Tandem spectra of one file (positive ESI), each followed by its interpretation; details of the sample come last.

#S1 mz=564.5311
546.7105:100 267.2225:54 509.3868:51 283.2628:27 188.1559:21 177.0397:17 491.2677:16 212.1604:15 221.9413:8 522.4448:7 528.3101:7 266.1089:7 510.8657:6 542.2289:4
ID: Composition C36H70NO3+; not identified further. This scan alone may not settle the call. Observed at 56.2 min.

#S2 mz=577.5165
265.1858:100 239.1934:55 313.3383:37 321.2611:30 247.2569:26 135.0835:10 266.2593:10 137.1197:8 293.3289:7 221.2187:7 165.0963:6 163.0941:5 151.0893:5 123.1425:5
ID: Composition C37H69O4+; not identified further. This scan alone may not settle the call. Observed at 56.8 min.

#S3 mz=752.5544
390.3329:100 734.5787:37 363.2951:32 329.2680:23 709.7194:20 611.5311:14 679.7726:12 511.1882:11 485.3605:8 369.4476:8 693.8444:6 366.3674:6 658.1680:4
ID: Tentative composition C43H79NO7P+. Observed at 56.4 min.

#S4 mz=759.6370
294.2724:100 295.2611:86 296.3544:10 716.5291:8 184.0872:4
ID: Composition C43H88N2O6P+; not identified further. This scan alone may not settle the call. Observed at 57.1 min.

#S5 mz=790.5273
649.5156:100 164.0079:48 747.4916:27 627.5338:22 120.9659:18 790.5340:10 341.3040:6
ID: Ion C43H78NNaO8P+, likely [M+Na]+ of C43H78NO8P; structure open. Likely class: Glycerophospholipids. (p = 0.82). Observed at 56.4 min.
Peak assignments: 790.5340 = C43H78NNaO8P+ precursor | 747.4916 = C41H73NaO8P+ loss of C2H5N | 627.5338 = C41H71O4+ loss of C2H7NNaO4P | 341.3040 = C21H41O3+ | 164.0079 = C2H8NNaO4P+

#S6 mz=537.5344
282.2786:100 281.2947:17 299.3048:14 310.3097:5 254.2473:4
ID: Likely N-[2-(hexadecanoylamino)ethyl]hexadecanamide, CCCCCCCCCCCCCCCC(=O)NCCNC(=O)CCCCCCCCCCCCCCC or a close isomer (C34H68N2O2, [M+H]+). Likely class: Fatty Acyls. (p = 0.72). Observed at 57.1 min.
Possible structures for C34H68N2O2 [M+H]+ (probability): 72% N-[2-(hexadecanoylamino)ethyl]hexadecanamide, CCCCCCCCCCCCCCCC(=O)NCCNC(=O)CCCCCCCCCCCCCCC | 4% 2-hexyl-N-[2-(2-hexyldecanoylamino)ethyl]decanamide, CCCCCCCCC(CCCCCC)C(=O)NCCNC(=O)C(CCCCCC)CCCCCCCC | 24% other
Peak assignments: 310.3097 = C20H40NO+ | 299.3048 = C18H39N2O+ | 282.2786 = C18H36NO+ | 281.2947 = C18H37N2+ | 254.2473 = C16H32NO+

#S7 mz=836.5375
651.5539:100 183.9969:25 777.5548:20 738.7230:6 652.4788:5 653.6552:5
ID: Tentative composition C46H79NO10P+. This scan alone may not settle the call. (p = 0.71). Observed at 56.3 min.
Peak assignments: 651.5539 = C40H75O6+ loss of C6H4NO4P

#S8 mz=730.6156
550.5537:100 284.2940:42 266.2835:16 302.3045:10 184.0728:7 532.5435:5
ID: Probably HexCer 36:0;O2, C42H83NO8, as [M+H]+. (p = 0.79). Observed at 56.6 min.
Peak assignments: 550.5537 = C36H72NO2+ loss of C6H12O6 | 532.5435 = C36H70NO+ loss of C6H14O7 | 302.3045 = C18H40NO2+ | 284.2940 = C18H38NO+ | 266.2835 = C18H36N+

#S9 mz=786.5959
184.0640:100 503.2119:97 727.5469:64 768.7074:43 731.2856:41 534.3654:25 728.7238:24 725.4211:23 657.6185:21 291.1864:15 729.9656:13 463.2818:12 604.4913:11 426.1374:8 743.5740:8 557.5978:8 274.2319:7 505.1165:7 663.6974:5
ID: Tentative composition C44H85NO8P+. Observed at 56.7 min.

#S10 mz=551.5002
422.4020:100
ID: Tentative composition C35H67O4+. This scan alone may not settle the call. Observed at 56.6 min.

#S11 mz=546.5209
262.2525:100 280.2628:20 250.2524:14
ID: A weak lead: Cer 36:2;O2, C36H69NO3, [M+H-H2O]+. (p = 0.63). Observed at 56.2 min.
Peak assignments: 280.2628 = C18H34NO+ | 262.2525 = C18H32N+ | 250.2524 = C17H32N+

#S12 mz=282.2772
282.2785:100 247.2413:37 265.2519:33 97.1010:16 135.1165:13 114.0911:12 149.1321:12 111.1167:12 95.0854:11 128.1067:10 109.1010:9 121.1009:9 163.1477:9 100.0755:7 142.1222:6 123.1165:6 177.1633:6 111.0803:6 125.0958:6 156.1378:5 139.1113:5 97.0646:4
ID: A weak lead: FA 18:1 amide, C18H35NO, [M+H]+. (p = 0.53). Observed at 56.3 min.
Peak assignments: 282.2785 = C18H36NO+ precursor | 265.2519 = C18H33O+ loss of NH3 | 247.2413 = C18H31+ loss of H2O + NH3 | 156.1378 = C9H18NO+ loss of C9H18 | 149.1321 = C11H17+ loss of C7H19NO | 142.1222 = C8H16NO+ loss of C10H20 | 139.1113 = C9H15O+ loss of C9H21N | 135.1165 = C10H15+ loss of C8H21NO | 128.1067 = C7H14NO+ loss of C11H22 | 125.0958 = C8H13O+ loss of C10H23N | 123.1165 = C9H15+ loss of C9H21NO | 121.1009 = C9H13+ loss of C9H23NO | 114.0911 = C6H12NO+ loss of C12H24 | 111.1167 = C8H15+ loss of C10H21NO | 111.0803 = C7H11O+ loss of C11H25N | 109.1010 = C8H13+ loss of C10H23NO | 100.0755 = C5H10NO+ loss of C13H26 | 97.1010 = C7H13+ loss of C11H23NO | 97.0646 = C6H9O+ loss of C12H27N | 95.0854 = C7H11+ loss of C11H25NO

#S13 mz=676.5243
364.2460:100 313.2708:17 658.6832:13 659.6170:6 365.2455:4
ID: Tentative composition C37H75NO7P+. Likely class: Glycerophospholipids. (p = 0.75). Observed at 56.8 min.
Peak assignments: 364.2460 = C21H34NO4+

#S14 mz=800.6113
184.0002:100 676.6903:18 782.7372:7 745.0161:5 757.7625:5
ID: Tentative composition C45H87NO8P+. (p = 0.68). Observed at 56.5 min.
Peak assignments: 184.0002 = C3H7NO6P+

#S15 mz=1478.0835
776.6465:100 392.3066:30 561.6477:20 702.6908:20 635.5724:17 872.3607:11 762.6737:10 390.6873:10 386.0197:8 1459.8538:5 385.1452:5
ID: Tentative composition C82H156N2NaO14P2+. Another ion of the same compound would help confirm this. Much of the strong signal is not assigned to this ion. Observed at 57.1 min.

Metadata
Species: Mus musculus
MS platform: LTQ Orbitrap Velos
Strain: C57BL/6J
Treatment: West Nile virus E218A mutant
Material: brain cortex
Time: 1 days
Method: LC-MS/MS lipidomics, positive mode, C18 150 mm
Extract: MPLEx chloroform/methanol, lipid phase
Title: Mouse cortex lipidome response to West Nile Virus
